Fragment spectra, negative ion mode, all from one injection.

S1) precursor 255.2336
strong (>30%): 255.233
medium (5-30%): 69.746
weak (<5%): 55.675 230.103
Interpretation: Ion formula probably C16H31O2-. A better scan would help confirm this. The spectrum may be mixed. tR 5.9 min. CE 30.

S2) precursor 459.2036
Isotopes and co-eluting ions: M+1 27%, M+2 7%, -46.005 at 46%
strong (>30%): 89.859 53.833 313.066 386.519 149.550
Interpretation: Composition C25H31O8-; not identified further. A better scan would help confirm this. Much of the strong signal is not assigned to this ion. tR 6.0 min. CE 30.

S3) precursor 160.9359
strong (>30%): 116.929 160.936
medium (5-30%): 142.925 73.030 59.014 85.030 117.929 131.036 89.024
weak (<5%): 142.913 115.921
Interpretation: Likely inorganic or metal-containing ion. tR 6.0 min. CE 30.

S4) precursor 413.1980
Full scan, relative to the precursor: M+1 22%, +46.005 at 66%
strong (>30%): 413.198 [precursor] 261.078 [C14H13O5- (C10H16O lost)]
medium (5-30%): 255.234 102.995 129.161 353.843 89.870
Interpretation: Ion formula probably C24H29O6-. Class: Coumarins and derivatives. tR 6.0 min. CE 30.

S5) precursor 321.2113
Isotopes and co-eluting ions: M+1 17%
strong (>30%): 321.212 [precursor]
medium (5-30%): 96.960 [HO4S-]
weak (<5%): 118.948 126.873
Interpretation: Ion C16H33O4S-, likely [M-H]- of C16H34O4S; structure open. tR 6.1 min. CE 30.
Structure candidates for C16H34O4S [M-H]-, most likely first: Hexadecyl sulfate, CCCCCCCCCCCCCCCCOS(=O)(=O)O: 0.29; 2-hexyldecyl hydrogen sulfate, CCCCCCCCC(CCCCCC)COS(=O)(=O)O: 0.05; hexadecan-2-yl hydrogen sulfate, CCCCCCCCCCCCCCC(C)OS(=O)(=O)O: 0.04; 7-methylpentadecyl hydrogen sulfate, CCCCCCCCC(C)CCCCCCOS(=O)(=O)O: 0.04; hexadecan-7-yl hydrogen sulfate, CCCCCCCCCC(CCCCCC)OS(=O)(=O)O: 0.04; other: 0.54

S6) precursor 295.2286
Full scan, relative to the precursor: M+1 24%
strong (>30%): 295.229 [precursor] 277.217 [C18H29O2- (H2O lost)]
medium (5-30%): 195.139 [C12H19O2- (C6H12O lost)] 171.104 [C9H15O3- (C9H16 lost)] 276.822 183.139 [C11H19O2- (C7H12O lost)]
weak (<5%): 183.104 [C10H15O3- (C8H16 lost)] 184.855
Interpretation: A weak lead: FA 18:2;O, C18H32O3, [M-H]-. tR 6.1 min. CE 30.

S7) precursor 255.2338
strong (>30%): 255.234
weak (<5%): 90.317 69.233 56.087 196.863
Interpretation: Ion formula probably C16H31O2-. A better scan would help confirm this. The spectrum may be mixed. tR 6.0 min. CE 30.

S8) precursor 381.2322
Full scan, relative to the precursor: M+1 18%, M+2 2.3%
strong (>30%): 381.233 [precursor]
weak (<5%): 96.960 [HO4S-] 112.871
Interpretation: Ion C18H37O6S-, likely [M-H]- of C18H38O6S; structure open. A better scan would help confirm this. tR 6.1 min. CE 30.
Structure candidates for C18H38O6S [M-H]-, most likely first: 8-(8-ethoxyoctoxy)octyl hydrogen sulfate, CCOCCCCCCCCOCCCCCCCCOS(=O)(=O)O: 0.06; 2,2-dihydroxyoctadecyl hydrogen sulfate, CCCCCCCCCCCCCCCCC(O)(O)COS(=O)(=O)O: 0.03; [(9S,10S)-9,10-dihydroxyoctadecyl] hydrogen sulfate, CCCCCCCCC(O)C(O)CCCCCCCCOS(=O)(=O)O: 0.03; other: 0.88

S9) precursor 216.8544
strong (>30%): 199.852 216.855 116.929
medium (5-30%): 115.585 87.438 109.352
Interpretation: Likely inorganic or metal-containing ion. tR 6.1 min. CE 30.

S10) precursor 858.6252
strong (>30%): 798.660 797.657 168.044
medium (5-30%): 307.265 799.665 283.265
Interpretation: Ion formula probably C47H89NO10P-. The spectrum may be mixed. tR 6.1 min. CE 30.

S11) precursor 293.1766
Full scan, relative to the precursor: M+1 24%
strong (>30%): 275.151 236.106 [C13H16O4-•] 221.155 [C14H21O2- (C3H4O2 lost)] 235.084
medium (5-30%): 220.149 237.828
Interpretation: Ion C17H25O4-, likely [M-H]- of C17H26O4; structure open. tR 6.0 min. CE 30.
Structure candidates for C17H26O4 [M-H]-, most likely first: ethyl 2,5-ditert-butyl-3,4-dihydroxybenzoate, CCOC(=O)c1cc(C(C)(C)C)c(O)c(O)c1C(C)(C)C: 0.05; CC(C)(C)C1=CC(O)(CCC(=O)O)C=C(C(C)(C)C)C1=O: 0.05; (3,5-ditert-butyl-4-hydroxyphenyl) 3-hydroxypropanoate, CC(C)(C)c1cc(OC(=O)CCO)cc(C(C)(C)C)c1O: 0.03; other: 0.87

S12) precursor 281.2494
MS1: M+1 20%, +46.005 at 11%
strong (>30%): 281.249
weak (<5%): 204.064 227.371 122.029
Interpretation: Composition C18H33O2-; not identified further. A better scan would help confirm this. tR 6.0 min. CE 30.

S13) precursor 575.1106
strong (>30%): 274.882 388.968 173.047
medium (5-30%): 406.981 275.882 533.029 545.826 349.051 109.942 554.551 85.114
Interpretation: Likely inorganic or metal-containing ion. The spectrum may be mixed. tR 5.9 min. CE 30.

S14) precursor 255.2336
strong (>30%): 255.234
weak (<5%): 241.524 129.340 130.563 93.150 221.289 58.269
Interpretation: Ion formula probably C16H31O2-. A better scan would help confirm this. The spectrum may be mixed. tR 6.1 min. CE 30.

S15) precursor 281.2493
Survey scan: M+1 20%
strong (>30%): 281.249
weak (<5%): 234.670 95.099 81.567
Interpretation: Composition C18H33O2-; not identified further. A better scan would help confirm this. tR 6.1 min. CE 30.

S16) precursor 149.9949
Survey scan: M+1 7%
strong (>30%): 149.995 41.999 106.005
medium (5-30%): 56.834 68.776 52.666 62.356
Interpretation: Ion C5N3O3-, likely [M-H]- of C5HN3O3; structure open. tR 6.1 min. CE 30.

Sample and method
Mass spectrometer: Thermo Orbitrap Exploris 120
Study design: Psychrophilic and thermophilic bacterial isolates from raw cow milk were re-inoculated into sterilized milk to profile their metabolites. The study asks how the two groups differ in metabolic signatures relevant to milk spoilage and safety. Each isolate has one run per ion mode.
Sample metadata: group: thermophile; treatment: thermophilic isolate inoculated, 55 C for 48 hours; material: sterilized milk culture; strain: isolate FR1; method: negative ion mode
Data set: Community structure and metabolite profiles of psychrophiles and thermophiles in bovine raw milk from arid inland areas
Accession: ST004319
